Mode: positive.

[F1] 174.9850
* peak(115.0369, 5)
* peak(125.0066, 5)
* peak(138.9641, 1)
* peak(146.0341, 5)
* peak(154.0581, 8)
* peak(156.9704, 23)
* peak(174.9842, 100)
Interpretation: Likely inorganic or metal-containing ion. This scan alone may not settle the call. (p = 0.69). Retention time: 102 s.

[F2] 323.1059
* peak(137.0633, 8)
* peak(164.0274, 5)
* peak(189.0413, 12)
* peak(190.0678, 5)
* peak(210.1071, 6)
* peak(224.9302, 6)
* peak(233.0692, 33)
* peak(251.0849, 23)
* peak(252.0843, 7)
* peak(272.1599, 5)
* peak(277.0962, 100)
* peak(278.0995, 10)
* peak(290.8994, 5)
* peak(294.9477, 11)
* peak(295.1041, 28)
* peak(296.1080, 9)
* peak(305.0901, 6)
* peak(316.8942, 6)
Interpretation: Tentative composition C18H15N2O4+. This scan alone may not settle the call. (p = 0.64). Retention time: 102 s.
Peak assignments: 305.0901: C18H13N2O3+ | 277.0962: C17H13N2O2+ | 233.0692: C15H9N2O+
Possible structures for C18H14N2O4 [M+H]+ (probability): CC(C(=O)O)N1C(=O)c2ccccc2N2C(=O)c3ccccc3C21 (in silico) (10%) | not listed (90%)

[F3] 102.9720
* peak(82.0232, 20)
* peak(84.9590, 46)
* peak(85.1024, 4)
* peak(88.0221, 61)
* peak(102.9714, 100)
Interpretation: Likely inorganic or metal-containing ion. This scan alone may not settle the call. (p = 0.77). Retention time: 103 s.

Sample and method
Sample origin: Homo sapiens
MS platform: maXis
Study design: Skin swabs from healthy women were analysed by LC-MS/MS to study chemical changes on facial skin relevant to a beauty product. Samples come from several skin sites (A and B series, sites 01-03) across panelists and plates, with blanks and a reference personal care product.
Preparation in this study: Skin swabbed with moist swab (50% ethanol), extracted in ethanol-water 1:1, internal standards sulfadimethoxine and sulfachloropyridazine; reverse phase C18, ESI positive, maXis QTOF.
Material: facial skin swab
Extract: ethanol-water 1:1
Clinical group: healthy
Method: C18 reverse phase, ESI positive, maXis
Data set: Shiseido skin samples
Accession: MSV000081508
